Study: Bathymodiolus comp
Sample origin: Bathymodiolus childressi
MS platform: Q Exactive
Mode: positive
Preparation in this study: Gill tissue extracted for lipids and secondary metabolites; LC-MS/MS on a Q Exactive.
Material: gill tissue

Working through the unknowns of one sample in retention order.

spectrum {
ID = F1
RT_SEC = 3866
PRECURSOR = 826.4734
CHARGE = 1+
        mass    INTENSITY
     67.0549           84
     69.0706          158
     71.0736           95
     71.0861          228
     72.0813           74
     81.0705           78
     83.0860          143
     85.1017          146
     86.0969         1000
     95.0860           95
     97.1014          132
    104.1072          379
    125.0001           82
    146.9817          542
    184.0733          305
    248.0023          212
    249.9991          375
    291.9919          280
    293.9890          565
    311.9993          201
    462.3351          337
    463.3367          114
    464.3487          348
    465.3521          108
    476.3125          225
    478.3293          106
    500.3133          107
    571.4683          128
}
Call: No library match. Formula: undetermined. By mass alone: 104.1072 C5H14NO+, 97.1014 C7H13+, 95.0860 C7H11+, 86.0969 C5H12N+, 85.1017 C6H13+, 83.0860 C6H11+, 81.0705 C6H9+, 72.0813 C4H10N+, 71.0861 C5H11+, 69.0706 C5H9+, 67.0549 C5H7+.

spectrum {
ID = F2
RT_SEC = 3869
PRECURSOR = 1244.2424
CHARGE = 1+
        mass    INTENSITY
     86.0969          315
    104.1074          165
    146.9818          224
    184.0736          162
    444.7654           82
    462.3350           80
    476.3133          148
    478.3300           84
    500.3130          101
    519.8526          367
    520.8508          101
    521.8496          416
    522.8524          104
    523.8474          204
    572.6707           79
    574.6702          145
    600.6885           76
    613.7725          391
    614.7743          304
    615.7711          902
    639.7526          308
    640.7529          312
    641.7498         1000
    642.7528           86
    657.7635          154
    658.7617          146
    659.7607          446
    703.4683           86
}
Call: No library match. Formula: undetermined. By mass alone: 104.1074 C5H14NO+, 86.0969 C5H12N+.

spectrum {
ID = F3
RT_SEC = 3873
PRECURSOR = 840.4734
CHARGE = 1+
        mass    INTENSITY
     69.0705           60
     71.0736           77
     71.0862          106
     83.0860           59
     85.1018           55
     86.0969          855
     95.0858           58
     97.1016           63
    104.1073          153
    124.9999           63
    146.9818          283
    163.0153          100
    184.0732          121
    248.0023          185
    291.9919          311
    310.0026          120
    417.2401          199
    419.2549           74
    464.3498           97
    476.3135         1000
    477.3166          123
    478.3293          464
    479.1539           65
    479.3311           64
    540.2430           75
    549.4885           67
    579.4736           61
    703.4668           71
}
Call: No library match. Formula: undetermined. By mass alone: 104.1073 C5H14NO+, 97.1016 C7H13+, 95.0858 C7H11+, 86.0969 C5H12N+, 85.1018 C6H13+, 83.0860 C6H11+, 71.0862 C5H11+, 69.0705 C5H9+.

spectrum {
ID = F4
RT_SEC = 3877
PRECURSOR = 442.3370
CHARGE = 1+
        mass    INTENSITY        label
     55.0549           44      C4H7+
     57.0344           97     C3H5O+
     57.0705           62      C4H9+
     59.0499         1000     C3H7O+
     67.0547           23
     69.0704           61      C5H9+
     71.0860           66     C5H11+
     81.0706           74      C6H9+
     86.0969          148
     89.0601           20
     90.9771          310
     93.0703           38
     95.0859           60     C7H11+
     97.1016           20
     98.9845           26
     99.0805           25
    104.1074          113
    109.1013           20
    117.0913          365   C6H13O2+
    121.1013           24
    139.0156           54
    175.1330           83   C9H19O3+
    184.0734           70
    315.1606           25
    343.1718           26
}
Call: [M+NH4]+ of C21H44O8; probably PPG (7), CC(O)COC(C)COC(C)COC(C)COC(C)COC(C)COC(C)CO or a near isomer. Class: Organooxygen compounds. Estimated probability 0.89.
Possible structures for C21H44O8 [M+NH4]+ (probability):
- PPG (7), CC(O)COC(C)COC(C)COC(C)COC(C)COC(C)COC(C)CO, p=0.33
- CC(O)COCC(C)OCC(C)OCC(C)OCC(C)OCC(C)OCC(C)O, p=0.06
- something else, p=0.61

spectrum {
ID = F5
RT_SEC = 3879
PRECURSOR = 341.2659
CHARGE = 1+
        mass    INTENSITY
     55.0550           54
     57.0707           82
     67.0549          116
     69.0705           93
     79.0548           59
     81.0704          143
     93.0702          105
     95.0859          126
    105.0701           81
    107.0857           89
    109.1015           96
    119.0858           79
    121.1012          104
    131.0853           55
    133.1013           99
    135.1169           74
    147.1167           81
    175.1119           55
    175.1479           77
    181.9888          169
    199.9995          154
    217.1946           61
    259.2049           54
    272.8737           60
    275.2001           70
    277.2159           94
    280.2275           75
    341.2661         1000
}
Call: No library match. Formula: undetermined. By mass alone: 135.1169 C10H15+, 133.1013 C10H13+, 121.1012 C9H13+, 119.0858 C9H11+, 109.1015 C8H13+, 107.0857 C8H11+, 105.0701 C8H9+, 95.0859 C7H11+, 93.0702 C7H9+, 81.0704 C6H9+, 79.0548 C6H7+, 69.0705 C5H9+, 67.0549 C5H7+.

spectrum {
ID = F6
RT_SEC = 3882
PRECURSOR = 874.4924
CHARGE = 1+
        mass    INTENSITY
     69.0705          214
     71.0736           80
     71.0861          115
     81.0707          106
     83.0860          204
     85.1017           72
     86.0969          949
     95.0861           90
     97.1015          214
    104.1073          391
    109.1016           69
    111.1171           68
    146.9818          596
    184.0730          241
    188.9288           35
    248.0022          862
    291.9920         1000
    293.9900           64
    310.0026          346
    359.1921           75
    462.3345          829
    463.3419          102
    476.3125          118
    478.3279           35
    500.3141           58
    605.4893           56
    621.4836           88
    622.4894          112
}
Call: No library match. Formula: undetermined. By mass alone: 111.1171 C8H15+, 109.1016 C8H13+, 104.1073 C5H14NO+, 97.1015 C7H13+, 95.0861 C7H11+, 86.0969 C5H12N+, 85.1017 C6H13+, 83.0860 C6H11+, 71.0861 C5H11+, 69.0705 C5H9+.

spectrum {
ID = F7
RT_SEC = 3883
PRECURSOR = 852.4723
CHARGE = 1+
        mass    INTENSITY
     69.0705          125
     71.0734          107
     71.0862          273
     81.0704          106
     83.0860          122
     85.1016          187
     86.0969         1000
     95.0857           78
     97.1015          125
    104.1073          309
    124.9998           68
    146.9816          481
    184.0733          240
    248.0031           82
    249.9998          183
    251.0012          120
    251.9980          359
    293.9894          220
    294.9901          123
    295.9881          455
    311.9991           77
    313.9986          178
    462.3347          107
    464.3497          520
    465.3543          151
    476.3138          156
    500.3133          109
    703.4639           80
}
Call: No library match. Formula: undetermined. By mass alone: 104.1073 C5H14NO+, 97.1015 C7H13+, 95.0857 C7H11+, 86.0969 C5H12N+, 85.1016 C6H13+, 83.0860 C6H11+, 81.0704 C6H9+, 71.0862 C5H11+, 69.0705 C5H9+.

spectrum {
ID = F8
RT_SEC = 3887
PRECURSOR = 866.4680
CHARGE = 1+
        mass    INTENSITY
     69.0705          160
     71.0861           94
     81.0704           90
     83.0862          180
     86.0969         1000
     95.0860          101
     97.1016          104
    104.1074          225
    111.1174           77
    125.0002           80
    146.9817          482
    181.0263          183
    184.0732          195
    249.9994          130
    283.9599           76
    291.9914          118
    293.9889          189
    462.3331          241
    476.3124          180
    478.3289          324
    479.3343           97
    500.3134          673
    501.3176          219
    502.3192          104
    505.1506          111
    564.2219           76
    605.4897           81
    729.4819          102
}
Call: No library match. Formula: undetermined. By mass alone: 111.1174 C8H15+, 104.1074 C5H14NO+, 97.1016 C7H13+, 95.0860 C7H11+, 86.0969 C5H12N+, 83.0862 C6H11+, 81.0704 C6H9+, 71.0861 C5H11+, 69.0705 C5H9+.

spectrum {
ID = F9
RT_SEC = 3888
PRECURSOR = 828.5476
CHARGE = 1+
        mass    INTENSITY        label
     67.0548           69      C5H7+
     69.0706          141      C5H9+
     71.0736           80
     71.0861          138     C5H11+
     81.0704          114      C6H9+
     83.0862          107     C6H11+
     85.1017           89     C6H13+
     86.0969          891    C5H12N+
     95.0858          140     C7H11+
     97.1016           84     C7H13+
    104.1072          198   C5H14NO+
    125.0000           65
    146.9817         1000 C2H5NaO4P+
    184.0731          203
    235.9805           60
    249.9987           95
    251.9984          181
    293.9882          110
    295.9876          279
    313.9982          102
    462.3337          219 C22H50NNaO5P+
    464.3506          118
    476.3119          108 C22H48NNaO6P+
    533.4920           57 C33H66NaO3+
    623.5040           61
    645.4874          608
    646.4866           88
    797.5640          133
}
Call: Likely the lipid PC 38:6 (C46H80NO8P, [M+Na]+). Estimated probability 0.78.

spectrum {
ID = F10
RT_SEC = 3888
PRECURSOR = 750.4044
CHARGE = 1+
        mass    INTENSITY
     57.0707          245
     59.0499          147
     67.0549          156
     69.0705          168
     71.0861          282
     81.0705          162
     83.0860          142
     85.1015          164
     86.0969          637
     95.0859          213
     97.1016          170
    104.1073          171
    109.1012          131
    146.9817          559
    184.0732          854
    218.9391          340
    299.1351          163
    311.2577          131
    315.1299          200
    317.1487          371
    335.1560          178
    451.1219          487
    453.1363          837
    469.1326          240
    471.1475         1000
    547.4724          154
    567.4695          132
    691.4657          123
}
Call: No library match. Formula: undetermined. By mass alone: 109.1012 C8H13+, 104.1073 C5H14NO+, 97.1016 C7H13+, 95.0859 C7H11+, 86.0969 C5H12N+, 85.1015 C6H13+, 83.0860 C6H11+, 81.0705 C6H9+, 71.0861 C5H11+, 69.0705 C5H9+, 67.0549 C5H7+, 59.0499 C3H7O+.

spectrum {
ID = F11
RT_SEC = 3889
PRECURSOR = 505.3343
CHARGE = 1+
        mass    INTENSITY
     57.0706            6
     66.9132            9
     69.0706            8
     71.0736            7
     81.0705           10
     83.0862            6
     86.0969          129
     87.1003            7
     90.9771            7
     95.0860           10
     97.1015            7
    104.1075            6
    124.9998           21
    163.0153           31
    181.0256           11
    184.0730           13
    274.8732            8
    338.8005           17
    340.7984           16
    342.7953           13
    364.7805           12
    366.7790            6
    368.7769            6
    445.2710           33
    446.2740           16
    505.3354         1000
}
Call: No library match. Formula: undetermined. By mass alone: 97.1015 C7H13+, 95.0860 C7H11+, 86.0969 C5H12N+, 81.0705 C6H9+, 69.0706 C5H9+.

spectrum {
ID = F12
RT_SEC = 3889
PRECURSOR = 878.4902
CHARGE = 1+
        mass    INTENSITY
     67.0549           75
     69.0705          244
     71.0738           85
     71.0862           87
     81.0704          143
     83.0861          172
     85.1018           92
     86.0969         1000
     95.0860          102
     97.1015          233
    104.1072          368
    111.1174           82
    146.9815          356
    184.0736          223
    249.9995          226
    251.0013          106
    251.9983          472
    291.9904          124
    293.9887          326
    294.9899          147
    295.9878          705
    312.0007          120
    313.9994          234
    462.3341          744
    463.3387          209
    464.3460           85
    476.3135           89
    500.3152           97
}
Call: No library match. Formula: undetermined. By mass alone: 111.1174 C8H15+, 104.1072 C5H14NO+, 97.1015 C7H13+, 95.0860 C7H11+, 86.0969 C5H12N+, 85.1018 C6H13+, 83.0861 C6H11+, 81.0704 C6H9+, 71.0862 C5H11+, 69.0705 C5H9+, 67.0549 C5H7+.

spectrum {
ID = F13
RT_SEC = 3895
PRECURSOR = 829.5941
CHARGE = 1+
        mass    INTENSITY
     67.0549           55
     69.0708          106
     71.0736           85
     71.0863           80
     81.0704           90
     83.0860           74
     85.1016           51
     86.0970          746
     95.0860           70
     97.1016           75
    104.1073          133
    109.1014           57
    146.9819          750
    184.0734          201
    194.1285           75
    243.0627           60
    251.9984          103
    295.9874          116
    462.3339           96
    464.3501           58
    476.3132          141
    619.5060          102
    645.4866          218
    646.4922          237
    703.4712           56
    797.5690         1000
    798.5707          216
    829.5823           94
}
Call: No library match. Formula: undetermined. Neutral losses: CH4O to 797.5690. By mass alone: 109.1014 C8H13+, 104.1073 C5H14NO+, 97.1016 C7H13+, 95.0860 C7H11+, 86.0970 C5H12N+, 85.1016 C6H13+, 83.0860 C6H11+, 81.0704 C6H9+, 71.0863 C5H11+, 67.0549 C5H7+.

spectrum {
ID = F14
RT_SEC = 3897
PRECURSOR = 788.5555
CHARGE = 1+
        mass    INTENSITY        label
     55.0550           99      C4H7+
     57.0343           44     C3H5O+
     57.0707          134      C4H9+
     67.0549           50      C5H7+
     69.0706          295      C5H9+
     71.0736           50
     71.0861           90     C5H11+
     81.0704           89      C6H9+
     83.0861          292     C6H11+
     85.1016           58     C6H13+
     86.0969          533    C5H12N+
     95.0859           88     C7H11+
     97.1016          302     C7H13+
    104.1073           26
    109.1015           59     C8H13+
    111.1171          128     C8H15+
    121.1012           31
    123.1171           28
    125.1326           33
    135.1170           27
    146.9818         1000 C2H5NaO4P+
    184.0732           45
    476.3141           33
    583.5085          170
    605.4902          384
    606.4917           65
    729.4826          201 C41H71NaO7P+
    730.4835           27
}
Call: Likely the lipid PC O-36:5 (C44H80NO7P, [M+Na]+). A better scan would help confirm this. Estimated probability 0.72.

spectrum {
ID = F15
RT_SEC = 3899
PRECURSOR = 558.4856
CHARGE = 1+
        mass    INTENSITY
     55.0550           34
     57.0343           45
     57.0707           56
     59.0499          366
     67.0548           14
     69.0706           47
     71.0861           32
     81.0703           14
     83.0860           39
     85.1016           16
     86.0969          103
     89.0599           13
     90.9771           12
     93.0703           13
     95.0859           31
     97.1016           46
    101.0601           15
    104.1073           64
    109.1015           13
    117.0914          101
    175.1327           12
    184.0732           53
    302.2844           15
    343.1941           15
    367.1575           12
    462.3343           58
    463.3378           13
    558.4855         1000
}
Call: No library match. Formula: undetermined. By mass alone: 117.0914 C6H13O2+, 104.1073 C5H14NO+, 97.1016 C7H13+, 95.0859 C7H11+, 86.0969 C5H12N+, 83.0860 C6H11+, 71.0861 C5H11+, 69.0706 C5H9+.

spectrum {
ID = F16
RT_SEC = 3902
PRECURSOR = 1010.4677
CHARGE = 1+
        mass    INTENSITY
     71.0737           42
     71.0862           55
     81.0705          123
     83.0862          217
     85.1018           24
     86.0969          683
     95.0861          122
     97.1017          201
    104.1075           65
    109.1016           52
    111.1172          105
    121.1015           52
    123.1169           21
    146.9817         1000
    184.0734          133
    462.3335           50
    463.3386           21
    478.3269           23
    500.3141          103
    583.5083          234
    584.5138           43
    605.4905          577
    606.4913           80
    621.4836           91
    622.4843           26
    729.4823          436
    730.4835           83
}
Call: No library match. Formula: undetermined. By mass alone: 121.1015 C9H13+, 111.1172 C8H15+, 109.1016 C8H13+, 104.1075 C5H14NO+, 97.1017 C7H13+, 95.0861 C7H11+, 86.0969 C5H12N+, 83.0862 C6H11+, 81.0705 C6H9+, 71.0862 C5H11+.

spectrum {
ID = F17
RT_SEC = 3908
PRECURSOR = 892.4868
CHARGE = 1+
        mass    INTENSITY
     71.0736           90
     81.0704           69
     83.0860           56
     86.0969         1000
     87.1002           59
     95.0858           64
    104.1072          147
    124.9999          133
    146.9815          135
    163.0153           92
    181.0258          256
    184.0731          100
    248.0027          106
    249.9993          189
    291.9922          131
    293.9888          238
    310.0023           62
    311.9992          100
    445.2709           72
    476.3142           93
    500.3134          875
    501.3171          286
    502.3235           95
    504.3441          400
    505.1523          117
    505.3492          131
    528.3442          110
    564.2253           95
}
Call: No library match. Formula: undetermined. By mass alone: 104.1072 C5H14NO+, 95.0858 C7H11+, 86.0969 C5H12N+, 83.0860 C6H11+, 81.0704 C6H9+.

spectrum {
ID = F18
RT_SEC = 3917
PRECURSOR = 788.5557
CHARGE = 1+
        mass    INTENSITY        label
     55.0551           96      C4H7+
     57.0343           57     C3H5O+
     57.0707          162      C4H9+
     67.0550           72      C5H7+
     69.0706          301      C5H9+
     71.0737           57
     71.0862          110     C5H11+
     81.0705          123      C6H9+
     83.0861          326     C6H11+
     85.1017           72     C6H13+
     86.0969          679    C5H12N+
     95.0859          123     C7H11+
     97.1016          286     C7H13+
    104.1072           32
    109.1014           78     C8H13+
    111.1171          150     C8H15+
    121.1014           35
    123.1173           40     C9H15+
    125.1322           35
    146.9817         1000 C2H5NaO4P+
    184.0734          102
    476.3141           79
    478.3299           46
    500.3128           49 C24H48NNaO6P+
    583.5080          147 C37H68NaO3+
    605.4903          482
    606.4937           91
    729.4830          204 C41H71NaO7P+
}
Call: Likely the lipid PC O-36:5 (C44H80NO7P, [M+Na]+). A better scan would help confirm this. Estimated probability 0.75.

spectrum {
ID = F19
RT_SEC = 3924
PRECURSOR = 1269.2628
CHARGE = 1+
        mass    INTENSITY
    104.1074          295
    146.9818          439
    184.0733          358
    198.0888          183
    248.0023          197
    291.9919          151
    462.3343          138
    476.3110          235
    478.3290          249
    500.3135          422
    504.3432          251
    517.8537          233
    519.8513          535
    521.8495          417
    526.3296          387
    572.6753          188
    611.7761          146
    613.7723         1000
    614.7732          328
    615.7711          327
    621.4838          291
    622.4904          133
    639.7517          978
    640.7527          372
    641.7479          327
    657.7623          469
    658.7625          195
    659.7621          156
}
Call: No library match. Formula: undetermined. By mass alone: 104.1074 C5H14NO+.
